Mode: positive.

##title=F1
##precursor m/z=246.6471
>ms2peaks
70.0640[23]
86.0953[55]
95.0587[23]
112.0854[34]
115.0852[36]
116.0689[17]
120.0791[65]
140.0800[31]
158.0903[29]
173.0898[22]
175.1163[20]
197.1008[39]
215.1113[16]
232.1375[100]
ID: Unassigned. tR 2.7 min.

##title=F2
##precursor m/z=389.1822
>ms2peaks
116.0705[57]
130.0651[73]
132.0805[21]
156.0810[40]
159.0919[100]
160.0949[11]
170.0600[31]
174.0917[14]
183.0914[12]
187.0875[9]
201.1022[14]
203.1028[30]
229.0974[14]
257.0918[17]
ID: [M+H]+ of C19H24N4O5; probably NC(Cc1c[nH]c2ccccc12)C(=O)NC(CO)C(=O)N1CCCC1C(=O)O or a near isomer. Likely class: Carboxylic acids and derivatives. Estimated probability 0.78. tR 2.9 min.
Peak formulas, by exact mass: 257.0918 C14H13N2O3+ | 229.0974 C13H13N2O2+ | 203.1028 C8H15N2O4+ | 201.1022 C12H13N2O+ | 187.0875 C11H11N2O+ | 183.0914 C12H11N2+ | 174.0917 C11H12NO+ | 170.0600 C11H8NO+ | 159.0919 C10H11N2+ | 156.0810 C11H10N+ | 132.0805 C9H10N+ | 130.0651 C9H8N+ | 116.0705 C5H10NO2+
Chance of each structure for C19H24N4O5 [M+H]+: NC(Cc1c[nH]c2ccccc12)C(=O)NC(CO)C(=O)N1CCCC1C(=O)O, p=0.78 | none of these, p=0.22

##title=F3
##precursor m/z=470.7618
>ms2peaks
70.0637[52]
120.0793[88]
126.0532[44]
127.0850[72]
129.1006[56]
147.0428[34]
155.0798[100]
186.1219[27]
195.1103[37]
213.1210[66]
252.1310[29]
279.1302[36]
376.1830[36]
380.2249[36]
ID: Unknown. tR 2.6 min.

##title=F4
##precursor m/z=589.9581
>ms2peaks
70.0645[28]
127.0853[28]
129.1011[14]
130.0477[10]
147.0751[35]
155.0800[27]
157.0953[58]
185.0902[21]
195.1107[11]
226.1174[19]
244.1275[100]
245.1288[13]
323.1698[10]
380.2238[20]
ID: Small ions: 70.0645 C4H8N+. tR 2.6 min.

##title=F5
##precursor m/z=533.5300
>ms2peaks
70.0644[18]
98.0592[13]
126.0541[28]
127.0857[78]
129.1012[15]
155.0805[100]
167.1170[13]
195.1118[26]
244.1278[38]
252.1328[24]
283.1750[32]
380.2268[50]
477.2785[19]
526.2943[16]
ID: Small ions: 70.0644 C4H8N+. tR 2.5 min.

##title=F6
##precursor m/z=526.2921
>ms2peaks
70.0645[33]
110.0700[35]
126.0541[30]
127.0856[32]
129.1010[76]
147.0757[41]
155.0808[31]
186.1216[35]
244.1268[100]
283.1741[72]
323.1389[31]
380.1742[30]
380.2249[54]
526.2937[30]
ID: Best ion formula, uncertain: C25H46NNaO7P+. The call may need more than this one scan. tR 2.5 min.

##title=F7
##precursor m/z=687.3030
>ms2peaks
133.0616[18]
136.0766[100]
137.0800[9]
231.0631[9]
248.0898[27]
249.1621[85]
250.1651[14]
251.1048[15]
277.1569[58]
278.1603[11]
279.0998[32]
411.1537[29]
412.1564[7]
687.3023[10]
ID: Likely formula C32H42N6O11 ([M+H]+, ion C32H43N6O11+). A better scan would help confirm this. Estimated probability 0.73. tR 2.9 min.
Peak formulas, by exact mass: 687.3023 C32H43N6O11+ (precursor) | 249.1621 C19H21+ | 231.0631 C9H7N6O2+ | 136.0766 C8H10NO+ | 133.0616 C4H9N2O3+
Chance of each structure for C32H42N6O11 [M+H]+: CC(C)CC(NC(=O)C(N)Cc1ccc(O)cc1)C(=O)NC(Cc1ccc(O)cc1)C(=O)NC(CC(=O)O)C(=O)NC(CC(N)=O)C(=O)O, p=0.30 | CCC(C)C(NC(=O)C(N)Cc1ccc(O)cc1)C(=O)NC(Cc1ccc(O)cc1)C(=O)NC(CC(=O)O)C(=O)NC(CC(N)=O)C(=O)O (in silico), p=0.03 | none of these, p=0.67

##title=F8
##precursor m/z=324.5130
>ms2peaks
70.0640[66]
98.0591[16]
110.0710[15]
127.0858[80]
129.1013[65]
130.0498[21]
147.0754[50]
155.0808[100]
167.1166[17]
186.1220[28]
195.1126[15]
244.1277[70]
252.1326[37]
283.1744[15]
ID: Small ions: 70.0640 C4H8N+. tR 2.5 min.

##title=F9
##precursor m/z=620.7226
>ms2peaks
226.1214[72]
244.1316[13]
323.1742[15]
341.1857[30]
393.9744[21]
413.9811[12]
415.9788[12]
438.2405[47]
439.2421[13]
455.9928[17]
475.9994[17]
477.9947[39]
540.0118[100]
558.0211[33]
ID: Likely inorganic or metal-containing ion. A better scan would help confirm this. Estimated probability 0.78. tR 3.0 min.

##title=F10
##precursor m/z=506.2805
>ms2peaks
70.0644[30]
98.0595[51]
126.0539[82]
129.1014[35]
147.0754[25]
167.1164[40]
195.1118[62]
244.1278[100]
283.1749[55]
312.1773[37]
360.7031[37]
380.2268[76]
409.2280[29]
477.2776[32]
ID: Small ions: 147.0754 C5H11N2O3+, 70.0644 C4H8N+. tR 2.5 min.

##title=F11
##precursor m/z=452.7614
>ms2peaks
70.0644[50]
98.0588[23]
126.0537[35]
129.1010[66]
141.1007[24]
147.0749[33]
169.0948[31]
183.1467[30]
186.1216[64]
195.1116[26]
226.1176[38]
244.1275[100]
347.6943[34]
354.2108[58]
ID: Small ions: 70.0644 C4H8N+. tR 2.6 min.

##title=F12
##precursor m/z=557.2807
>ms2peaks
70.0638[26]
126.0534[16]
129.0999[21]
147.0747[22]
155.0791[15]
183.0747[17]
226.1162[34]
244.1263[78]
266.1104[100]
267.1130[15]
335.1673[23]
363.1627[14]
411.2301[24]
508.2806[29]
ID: No confident match or formula. tR 2.7 min.

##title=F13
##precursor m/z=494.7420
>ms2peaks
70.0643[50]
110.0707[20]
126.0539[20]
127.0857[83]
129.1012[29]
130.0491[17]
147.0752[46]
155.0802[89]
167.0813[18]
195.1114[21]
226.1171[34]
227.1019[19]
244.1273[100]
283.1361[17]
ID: Small ions: 110.0707 C5H8N3+, 70.0643 C4H8N+. tR 2.5 min.

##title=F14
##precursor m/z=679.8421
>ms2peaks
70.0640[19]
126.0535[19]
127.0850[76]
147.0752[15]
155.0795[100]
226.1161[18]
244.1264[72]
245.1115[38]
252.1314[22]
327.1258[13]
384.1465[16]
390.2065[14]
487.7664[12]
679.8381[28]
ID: Small ions: 147.0752 C5H11N2O3+, 70.0640 C4H8N+. tR 2.7 min.

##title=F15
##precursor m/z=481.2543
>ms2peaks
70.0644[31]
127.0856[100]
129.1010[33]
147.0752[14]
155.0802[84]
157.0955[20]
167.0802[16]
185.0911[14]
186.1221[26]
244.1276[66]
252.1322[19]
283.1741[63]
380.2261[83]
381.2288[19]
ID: Small ions: 70.0644 C4H8N+. tR 2.6 min.

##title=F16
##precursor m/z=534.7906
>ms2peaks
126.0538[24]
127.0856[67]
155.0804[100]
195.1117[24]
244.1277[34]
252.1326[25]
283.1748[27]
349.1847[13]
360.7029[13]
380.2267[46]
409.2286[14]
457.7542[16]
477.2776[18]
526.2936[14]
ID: No confident match or formula. tR 2.5 min.

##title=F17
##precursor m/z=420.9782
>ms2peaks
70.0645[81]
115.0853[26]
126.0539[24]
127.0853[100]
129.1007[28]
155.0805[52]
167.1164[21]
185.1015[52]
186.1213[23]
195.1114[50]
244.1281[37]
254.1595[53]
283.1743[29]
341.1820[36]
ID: Small ions: 70.0645 C4H8N+. tR 2.6 min.

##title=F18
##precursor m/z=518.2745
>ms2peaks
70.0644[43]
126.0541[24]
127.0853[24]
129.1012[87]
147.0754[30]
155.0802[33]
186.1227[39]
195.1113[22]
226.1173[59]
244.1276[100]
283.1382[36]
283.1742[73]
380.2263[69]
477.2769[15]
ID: Small ions: 147.0754 C5H11N2O3+, 70.0644 C4H8N+. tR 2.6 min.

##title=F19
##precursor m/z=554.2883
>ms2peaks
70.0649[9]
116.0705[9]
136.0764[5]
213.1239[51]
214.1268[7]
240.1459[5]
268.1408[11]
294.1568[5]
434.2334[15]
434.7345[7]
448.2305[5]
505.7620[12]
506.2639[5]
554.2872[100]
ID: Small ions: 136.0764 C8H10NO+, 116.0705 C5H10NO2+, 70.0649 C4H8N+. tR 2.9 min.

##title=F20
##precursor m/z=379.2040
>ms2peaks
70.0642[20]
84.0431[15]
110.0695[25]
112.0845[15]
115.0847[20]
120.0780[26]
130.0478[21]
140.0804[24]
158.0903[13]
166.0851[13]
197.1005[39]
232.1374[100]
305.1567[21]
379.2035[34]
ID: Small ions: 70.0642 C4H8N+. tR 2.7 min.

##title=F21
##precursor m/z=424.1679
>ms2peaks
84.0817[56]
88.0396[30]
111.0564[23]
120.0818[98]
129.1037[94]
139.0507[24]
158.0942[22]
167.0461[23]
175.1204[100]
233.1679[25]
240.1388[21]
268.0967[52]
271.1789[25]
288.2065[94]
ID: Small ions: 120.0818 C8H10N+, 88.0396 C3H6NO2+, 84.0817 C5H10N+. tR 3.1 min.

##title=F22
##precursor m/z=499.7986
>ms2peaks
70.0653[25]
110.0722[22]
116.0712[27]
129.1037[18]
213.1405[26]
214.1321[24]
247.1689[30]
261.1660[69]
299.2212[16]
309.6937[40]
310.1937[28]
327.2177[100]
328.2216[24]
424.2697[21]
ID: Small ions: 116.0712 C5H10NO2+, 70.0653 C4H8N+. tR 3.1 min.

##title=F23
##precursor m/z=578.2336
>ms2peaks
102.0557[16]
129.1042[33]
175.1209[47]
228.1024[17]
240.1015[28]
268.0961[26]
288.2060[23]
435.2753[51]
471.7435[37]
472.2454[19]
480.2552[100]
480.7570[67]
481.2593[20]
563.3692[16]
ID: Precursor loses H3PO4 to 480.2552. Small ions: 102.0557 C4H8NO2+. tR 3.1 min.

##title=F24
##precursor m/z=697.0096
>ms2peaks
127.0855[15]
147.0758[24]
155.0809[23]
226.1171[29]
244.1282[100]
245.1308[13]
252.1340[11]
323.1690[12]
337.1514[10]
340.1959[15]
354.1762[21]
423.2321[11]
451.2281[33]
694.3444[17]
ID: Small ions: 147.0758 C5H11N2O3+. tR 2.9 min.

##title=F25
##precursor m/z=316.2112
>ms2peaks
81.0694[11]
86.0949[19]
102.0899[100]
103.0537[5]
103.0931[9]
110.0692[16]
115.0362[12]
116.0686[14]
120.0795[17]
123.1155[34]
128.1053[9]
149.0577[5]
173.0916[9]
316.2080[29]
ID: The ion is C16H30NO5+. A better scan would help confirm this. tR 2.7 min.

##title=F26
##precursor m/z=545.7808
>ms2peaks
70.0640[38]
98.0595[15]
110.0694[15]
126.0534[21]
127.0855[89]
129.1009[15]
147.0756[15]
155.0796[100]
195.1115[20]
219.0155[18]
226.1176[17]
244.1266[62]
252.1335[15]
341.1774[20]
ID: Small ions: 147.0756 C5H11N2O3+, 70.0640 C4H8N+. tR 2.6 min.

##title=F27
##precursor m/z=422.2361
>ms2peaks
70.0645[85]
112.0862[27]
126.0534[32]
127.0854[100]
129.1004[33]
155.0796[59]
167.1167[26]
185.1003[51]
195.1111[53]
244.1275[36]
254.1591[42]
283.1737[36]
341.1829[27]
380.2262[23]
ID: Precursor loses C2H2O to 380.2262. Small ions: 112.0862 C5H10N3+, 70.0645 C4H8N+. tR 2.6 min.

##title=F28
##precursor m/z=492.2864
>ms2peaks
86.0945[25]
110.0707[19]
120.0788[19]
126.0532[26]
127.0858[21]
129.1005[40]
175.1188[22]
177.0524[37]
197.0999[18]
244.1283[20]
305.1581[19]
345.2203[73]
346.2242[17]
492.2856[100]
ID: Small ions: 110.0707 C5H8N3+. tR 2.7 min.

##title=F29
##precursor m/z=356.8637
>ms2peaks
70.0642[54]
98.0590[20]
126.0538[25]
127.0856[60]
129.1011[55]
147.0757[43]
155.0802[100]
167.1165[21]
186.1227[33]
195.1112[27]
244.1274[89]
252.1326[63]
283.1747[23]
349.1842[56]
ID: Small ions: 147.0757 C5H11N2O3+, 70.0642 C4H8N+. tR 2.5 min.

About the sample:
Source: Homo sapiens
Instrument: maXis
Preparation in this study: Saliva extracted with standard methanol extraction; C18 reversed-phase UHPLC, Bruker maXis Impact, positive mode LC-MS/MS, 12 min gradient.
Sample: time: time point 8; treatment: before tooth brushing; material: saliva; extract: methanol
Project: SEED - Saliva Metabolomics
MassIVE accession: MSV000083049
